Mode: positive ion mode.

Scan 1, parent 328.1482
199.1441 Th, 16 (C10H19N2O2+) / 195.0772 Th, 19 (C9H11N2O3+) / 188.1760 Th, 16 (C9H22N3O+) / 130.0863 Th, 13 (C6H12NO2+) / 127.0391 Th, 19 (C6H7O3+) / 116.0707 Th, 31 (C5H10NO2+) / 114.0916 Th, 17 (C6H12NO+) / 114.0662 Th, 19 (C4H8N3O+) / 110.0717 Th, 14 (C5H8N3+) / 100.0756 Th, 37 (C5H10NO+) / 86.0967 Th, 26 (C5H12N+) / 84.0809 Th, 100 (C5H10N+) / 72.0810 Th, 29 (C4H10N+) / 70.0655 Th, 45 (C4H8N+)
ID: Tentative composition C12H23N3NaO6+. This ion alone may not settle the call. Retention time: 44 s.

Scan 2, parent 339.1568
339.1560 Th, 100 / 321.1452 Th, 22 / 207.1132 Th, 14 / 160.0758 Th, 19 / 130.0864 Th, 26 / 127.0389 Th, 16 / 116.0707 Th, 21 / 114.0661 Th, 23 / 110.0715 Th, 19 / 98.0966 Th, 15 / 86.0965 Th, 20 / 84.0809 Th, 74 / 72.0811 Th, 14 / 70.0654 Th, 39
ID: Losses from the precursor: H2O to 321.1452. Low-mass fragments fit 116.0707 C5H10NO2+, 98.0966 C6H12N+, 86.0965 C5H12N+, 84.0809 C5H10N+, 72.0811 C4H10N+, 70.0654 C4H8N+. Retention time: 41 s.

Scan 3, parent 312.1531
312.1497 Th, 35 (precursor) / 294.1428 Th, 23 (C12H21N3NaO4+ loss of H2O) / 252.1345 Th, 29 (C12H18N3O3+ loss of H5NaO2) / 250.1069 Th, 24 / 206.1296 Th, 32 (C11H16N3O+) / 156.0762 Th, 23 (C6H10N3O2+) / 130.0861 Th, 29 (C6H12NO2+) / 116.0706 Th, 31 (C5H10NO2+) / 114.0664 Th, 24 (C4H8N3O+) / 110.0712 Th, 33 (C5H8N3+) / 86.0964 Th, 40 (C5H12N+) / 84.0809 Th, 79 (C5H10N+) / 72.0811 Th, 23 (C4H10N+) / 70.0654 Th, 100 (C4H8N+)
ID: Likely formula C12H23N3O5 ([M+Na]+, ion C12H23N3NaO5+). This ion alone may not settle the call. Retention time: 45 s.

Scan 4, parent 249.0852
249.0857 Th, 62 (precursor) / 232.0599 Th, 59 / 230.1177 Th, 18 / 208.0610 Th, 44 (C10H10NO4+ loss of H4NNa) / 175.0391 Th, 23 (C10H7O3+ loss of H7N2NaO) / 132.0113 Th, 27 / 116.0709 Th, 27 (C5H10NO2+) / 104.0528 Th, 100 / 86.0965 Th, 21 (C5H12N+) / 84.0809 Th, 67 (C5H10N+) / 74.0716 Th, 24 / 72.0811 Th, 27 (C4H10N+) / 70.0655 Th, 33 (C4H8N+) / 56.0500 Th, 51 (C3H6N+)
ID: Tentative composition C10H14N2NaO4+. This ion alone may not settle the call. Retention time: 41 s.

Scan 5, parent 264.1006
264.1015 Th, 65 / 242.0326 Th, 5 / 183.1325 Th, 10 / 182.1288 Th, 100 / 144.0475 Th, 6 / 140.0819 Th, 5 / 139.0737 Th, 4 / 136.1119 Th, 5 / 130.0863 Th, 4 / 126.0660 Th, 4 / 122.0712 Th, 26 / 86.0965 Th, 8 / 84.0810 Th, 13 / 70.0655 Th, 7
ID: Formula candidates: C9H18N3O4S+, score 0.22. Low-mass fragments fit 86.0965 C5H12N+, 84.0810 C5H10N+, 70.0655 C4H8N+. Retention time: 42 s.

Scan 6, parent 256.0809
240.0505 Th, 35 (C10H10NO6+ loss of CH4) / 239.1395 Th, 15 / 232.9281 Th, 18 / 209.0916 Th, 19 / 175.1227 Th, 21 / 148.1118 Th, 20 / 130.0499 Th, 29 (C5H8NO3+) / 127.0390 Th, 100 (C6H7O3+) / 112.0506 Th, 17 / 112.0392 Th, 16 (C5H6NO2+) / 84.0809 Th, 42 (C5H10N+) / 84.0444 Th, 16 (C4H6NO+) / 72.0811 Th, 19 (C4H10N+) / 70.0655 Th, 73 (C4H8N+)
ID: Likely formula C11H13NO6 ([M+H]+, ion C11H14NO6+). Retention time: 44 s.

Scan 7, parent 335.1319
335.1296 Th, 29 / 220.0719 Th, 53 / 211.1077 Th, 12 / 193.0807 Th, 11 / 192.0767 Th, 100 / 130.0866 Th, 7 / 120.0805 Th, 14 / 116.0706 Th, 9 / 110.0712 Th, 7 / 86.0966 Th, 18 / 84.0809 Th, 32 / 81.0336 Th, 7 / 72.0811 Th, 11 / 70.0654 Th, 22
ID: Low-mass fragments fit 130.0866 C6H12NO2+, 120.0805 C8H10N+, 116.0706 C5H10NO2+, 86.0966 C5H12N+, 84.0809 C5H10N+, 81.0336 C5H5O+, 72.0811 C4H10N+, 70.0654 C4H8N+. Retention time: 45 s.

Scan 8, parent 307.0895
307.0892 Th, 100 (precursor) / 247.0688 Th, 20 (C10H12N2NaO4+ loss of C2H4O2) / 221.1288 Th, 8 / 152.0708 Th, 6 (C8H10NO2+) / 137.1073 Th, 12 (C8H13N2+) / 130.0863 Th, 21 (C6H12NO2+) / 126.0913 Th, 13 (C7H12NO+) / 98.0965 Th, 18 (C6H12N+) / 87.0442 Th, 7 (C4H7O2+) / 86.0965 Th, 15 (C5H12N+) / 84.0809 Th, 41 (C5H10N+) / 84.0446 Th, 6 (C4H6NO+) / 72.0811 Th, 9 (C4H10N+) / 70.0655 Th, 14 (C4H8N+)
ID: Tentative composition C12H16N2NaO6+. This ion alone may not settle the call. Retention time: 43 s.

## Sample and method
Species: Mus musculus
Acquired on: Q Exactive
Study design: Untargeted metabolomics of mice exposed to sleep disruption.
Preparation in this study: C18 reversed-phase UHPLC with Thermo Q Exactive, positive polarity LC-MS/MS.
Strain: C57BL/6N
Treatment: sleep disruption (group not specified)
Method: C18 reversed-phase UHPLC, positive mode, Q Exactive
Data set: ONR MouseStudy
